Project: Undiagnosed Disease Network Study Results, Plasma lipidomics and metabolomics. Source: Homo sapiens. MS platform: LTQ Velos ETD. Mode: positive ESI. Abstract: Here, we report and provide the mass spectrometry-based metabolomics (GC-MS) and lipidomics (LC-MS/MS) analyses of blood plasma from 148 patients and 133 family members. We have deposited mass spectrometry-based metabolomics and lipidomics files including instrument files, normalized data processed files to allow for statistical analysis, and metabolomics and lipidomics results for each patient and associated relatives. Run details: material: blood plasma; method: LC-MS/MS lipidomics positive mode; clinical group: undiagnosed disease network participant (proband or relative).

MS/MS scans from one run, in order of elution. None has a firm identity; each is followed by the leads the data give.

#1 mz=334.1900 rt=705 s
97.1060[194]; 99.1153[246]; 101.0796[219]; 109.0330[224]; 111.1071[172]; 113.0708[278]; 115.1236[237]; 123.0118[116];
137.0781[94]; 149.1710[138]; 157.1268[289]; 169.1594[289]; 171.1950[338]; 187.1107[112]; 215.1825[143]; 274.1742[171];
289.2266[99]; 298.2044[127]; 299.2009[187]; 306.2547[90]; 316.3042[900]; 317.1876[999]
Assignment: Fragments with one fitting formula: 169.1594 C11H21O+, 115.1236 C6H15N2+, 113.0708 C5H9N2O+.

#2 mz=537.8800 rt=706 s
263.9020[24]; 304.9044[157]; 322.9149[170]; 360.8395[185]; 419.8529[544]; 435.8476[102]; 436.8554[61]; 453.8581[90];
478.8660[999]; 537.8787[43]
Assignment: Reads as inorganic or metal-containing ion. Estimated probability 0.80.

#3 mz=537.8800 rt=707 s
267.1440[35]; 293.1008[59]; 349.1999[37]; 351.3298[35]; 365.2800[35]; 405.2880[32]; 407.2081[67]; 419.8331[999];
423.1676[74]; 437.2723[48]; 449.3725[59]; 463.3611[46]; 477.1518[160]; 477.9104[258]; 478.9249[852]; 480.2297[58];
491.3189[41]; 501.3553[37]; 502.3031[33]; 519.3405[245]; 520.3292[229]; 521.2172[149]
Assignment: Reads as inorganic or metal-containing ion. A better scan would help confirm this. Estimated probability 0.78.

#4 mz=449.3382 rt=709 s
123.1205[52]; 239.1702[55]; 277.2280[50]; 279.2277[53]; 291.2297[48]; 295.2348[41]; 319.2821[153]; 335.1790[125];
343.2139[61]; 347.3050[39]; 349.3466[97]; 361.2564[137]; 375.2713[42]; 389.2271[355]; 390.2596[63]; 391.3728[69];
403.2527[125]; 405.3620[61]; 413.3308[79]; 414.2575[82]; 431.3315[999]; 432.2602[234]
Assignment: Tentative composition C26H45N2O4+. A better scan would help confirm this.

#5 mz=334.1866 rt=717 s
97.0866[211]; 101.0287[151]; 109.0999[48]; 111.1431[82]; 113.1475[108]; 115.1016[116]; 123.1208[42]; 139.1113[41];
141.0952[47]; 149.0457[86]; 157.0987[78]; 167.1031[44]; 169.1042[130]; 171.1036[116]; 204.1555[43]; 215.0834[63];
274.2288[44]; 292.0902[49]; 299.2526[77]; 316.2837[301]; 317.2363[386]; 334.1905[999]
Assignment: Fragments with one fitting formula: 149.0457 C6H5N4O+.

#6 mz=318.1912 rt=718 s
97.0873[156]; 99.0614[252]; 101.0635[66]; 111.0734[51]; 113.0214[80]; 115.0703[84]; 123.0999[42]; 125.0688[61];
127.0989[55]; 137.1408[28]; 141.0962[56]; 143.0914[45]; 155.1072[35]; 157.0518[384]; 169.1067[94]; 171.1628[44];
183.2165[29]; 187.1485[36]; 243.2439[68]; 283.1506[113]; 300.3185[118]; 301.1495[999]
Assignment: Ion formula C15H28NO6+; adduct and structure open. A better scan would help confirm this.

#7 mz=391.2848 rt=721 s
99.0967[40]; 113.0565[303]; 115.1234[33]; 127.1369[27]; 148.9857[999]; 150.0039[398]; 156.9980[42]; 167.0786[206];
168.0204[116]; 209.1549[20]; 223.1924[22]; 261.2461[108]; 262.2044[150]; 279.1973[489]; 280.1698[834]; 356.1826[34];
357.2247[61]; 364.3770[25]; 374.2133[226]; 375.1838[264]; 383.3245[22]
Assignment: Tentative composition C24H39O4+. A better scan would help confirm this. Much of the strong signal is not assigned to this ion.

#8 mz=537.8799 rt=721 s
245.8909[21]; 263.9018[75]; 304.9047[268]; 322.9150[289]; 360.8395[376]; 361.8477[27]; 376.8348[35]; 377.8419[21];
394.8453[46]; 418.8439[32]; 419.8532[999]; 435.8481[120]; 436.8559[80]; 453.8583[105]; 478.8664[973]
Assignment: Reads as inorganic or metal-containing ion. Estimated probability 0.80.

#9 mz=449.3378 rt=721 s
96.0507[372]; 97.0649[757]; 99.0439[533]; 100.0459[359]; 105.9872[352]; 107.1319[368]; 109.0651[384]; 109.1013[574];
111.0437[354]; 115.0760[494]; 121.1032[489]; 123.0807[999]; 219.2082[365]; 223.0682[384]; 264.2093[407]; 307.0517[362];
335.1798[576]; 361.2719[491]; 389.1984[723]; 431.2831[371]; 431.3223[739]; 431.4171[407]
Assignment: Tentative composition C26H45N2O4+.

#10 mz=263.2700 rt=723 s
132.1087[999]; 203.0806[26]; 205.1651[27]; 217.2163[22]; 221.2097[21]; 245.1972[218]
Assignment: Tentative composition C14H35N2O2+. A better scan would help confirm this. Much of the strong signal is not assigned to this ion.

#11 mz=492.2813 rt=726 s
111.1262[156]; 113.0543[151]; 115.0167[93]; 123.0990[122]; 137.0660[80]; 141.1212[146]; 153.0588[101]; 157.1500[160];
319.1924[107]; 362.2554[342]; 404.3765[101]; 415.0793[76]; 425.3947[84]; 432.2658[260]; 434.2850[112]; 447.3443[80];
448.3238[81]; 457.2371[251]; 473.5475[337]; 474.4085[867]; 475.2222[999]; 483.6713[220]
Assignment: No confident match or formula.

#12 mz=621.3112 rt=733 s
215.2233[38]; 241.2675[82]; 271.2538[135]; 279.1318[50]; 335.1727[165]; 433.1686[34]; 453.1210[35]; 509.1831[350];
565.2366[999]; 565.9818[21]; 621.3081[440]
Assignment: Ion formula C33H51O7P2+; adduct and structure open. A better scan would help confirm this.

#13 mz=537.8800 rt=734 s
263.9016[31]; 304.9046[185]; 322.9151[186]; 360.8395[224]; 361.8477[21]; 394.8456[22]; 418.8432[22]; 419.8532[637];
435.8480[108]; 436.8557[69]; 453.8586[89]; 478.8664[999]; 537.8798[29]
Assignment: Reads as inorganic or metal-containing ion. Estimated probability 0.80.

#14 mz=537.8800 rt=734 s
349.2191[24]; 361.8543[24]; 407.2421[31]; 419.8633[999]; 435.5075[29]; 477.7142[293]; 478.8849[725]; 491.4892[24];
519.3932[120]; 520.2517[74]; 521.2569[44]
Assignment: Reads as inorganic or metal-containing ion. Estimated probability 0.65.

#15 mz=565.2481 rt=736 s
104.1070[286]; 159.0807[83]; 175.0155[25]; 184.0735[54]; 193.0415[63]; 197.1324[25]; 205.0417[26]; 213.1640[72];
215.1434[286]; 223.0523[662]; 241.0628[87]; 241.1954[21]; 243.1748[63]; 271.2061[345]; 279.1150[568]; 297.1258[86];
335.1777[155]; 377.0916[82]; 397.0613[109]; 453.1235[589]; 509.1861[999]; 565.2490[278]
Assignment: Tentative composition C29H43O7P2+. Estimated probability 0.58.
Peak assignments: 159.0807 C11H11O+; 213.1640 C16H21+; 215.1434 C15H19O+; 223.0523 C11H12O3P+; 241.0628 C11H14O4P+; 243.1748 C17H23O+; 271.2061 C19H27O+; 279.1150 C15H20O3P+; 297.1258 C15H22O4P+; 335.1777 C19H28O3P+; 377.0916 C15H23O7P2+; 397.0613 C17H19O7P2+; 453.1235 C21H27O7P2+; 509.1861 C25H35O7P2+; 565.2490 precursor

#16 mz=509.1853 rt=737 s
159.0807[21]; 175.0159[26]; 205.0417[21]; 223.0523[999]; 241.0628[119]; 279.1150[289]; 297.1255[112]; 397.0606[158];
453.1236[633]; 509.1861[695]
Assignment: Reads as metal adduct ion. Estimated probability 0.66.

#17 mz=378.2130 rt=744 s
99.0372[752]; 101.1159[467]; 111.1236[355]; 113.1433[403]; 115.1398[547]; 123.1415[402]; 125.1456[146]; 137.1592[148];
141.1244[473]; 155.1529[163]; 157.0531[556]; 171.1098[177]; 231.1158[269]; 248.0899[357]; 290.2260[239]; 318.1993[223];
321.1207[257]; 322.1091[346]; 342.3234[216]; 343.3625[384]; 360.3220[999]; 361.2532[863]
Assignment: Tentative composition C17H32NO8+. A better scan would help confirm this.

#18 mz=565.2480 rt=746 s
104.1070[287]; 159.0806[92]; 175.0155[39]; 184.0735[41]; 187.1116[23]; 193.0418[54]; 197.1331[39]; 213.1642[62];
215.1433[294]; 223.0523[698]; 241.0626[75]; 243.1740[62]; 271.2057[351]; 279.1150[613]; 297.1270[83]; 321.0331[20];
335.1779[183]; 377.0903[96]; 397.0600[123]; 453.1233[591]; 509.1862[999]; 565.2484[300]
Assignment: Tentative composition C29H43O7P2+. Estimated probability 0.58.
Peak assignments: 159.0806 C11H11O+; 213.1642 C16H21+; 215.1433 C15H19O+; 223.0523 C11H12O3P+; 241.0626 C11H14O4P+; 243.1740 C17H23O+; 271.2057 C19H27O+; 279.1150 C15H20O3P+; 297.1270 C22H17O+; 335.1779 C19H28O3P+; 377.0903 C15H23O7P2+; 397.0600 C17H19O7P2+; 453.1233 C21H27O7P2+; 509.1862 C25H35O7P2+; 565.2484 precursor

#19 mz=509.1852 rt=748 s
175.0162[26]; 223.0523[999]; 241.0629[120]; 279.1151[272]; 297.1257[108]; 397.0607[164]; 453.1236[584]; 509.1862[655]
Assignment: Reads as metal adduct ion. Estimated probability 0.66.

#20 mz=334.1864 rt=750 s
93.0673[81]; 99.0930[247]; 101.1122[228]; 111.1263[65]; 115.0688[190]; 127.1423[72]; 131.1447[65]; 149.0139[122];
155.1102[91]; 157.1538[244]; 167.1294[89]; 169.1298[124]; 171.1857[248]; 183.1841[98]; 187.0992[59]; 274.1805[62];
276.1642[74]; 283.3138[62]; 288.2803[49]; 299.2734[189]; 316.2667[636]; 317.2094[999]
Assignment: Ion formula C15H28NO7+; adduct and structure open. A better scan would help confirm this.

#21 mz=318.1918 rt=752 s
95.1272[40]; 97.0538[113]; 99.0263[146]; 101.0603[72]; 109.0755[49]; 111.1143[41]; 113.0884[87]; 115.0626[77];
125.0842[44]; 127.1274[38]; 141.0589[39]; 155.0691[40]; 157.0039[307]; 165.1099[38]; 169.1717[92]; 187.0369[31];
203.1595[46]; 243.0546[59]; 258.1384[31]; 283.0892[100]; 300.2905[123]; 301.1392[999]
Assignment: Ion formula C15H28NO6+; adduct and structure open. A better scan would help confirm this. Much of the strong signal is not assigned to this ion.

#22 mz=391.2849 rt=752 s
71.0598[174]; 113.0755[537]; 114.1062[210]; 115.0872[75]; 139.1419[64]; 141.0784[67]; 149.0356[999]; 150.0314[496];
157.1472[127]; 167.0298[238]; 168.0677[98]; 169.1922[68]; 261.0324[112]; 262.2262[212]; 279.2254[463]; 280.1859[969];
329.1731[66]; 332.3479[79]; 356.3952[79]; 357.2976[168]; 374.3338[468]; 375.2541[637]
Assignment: Ion formula C24H39O4+; adduct and structure open. A better scan would help confirm this. Much of the strong signal is not assigned to this ion.
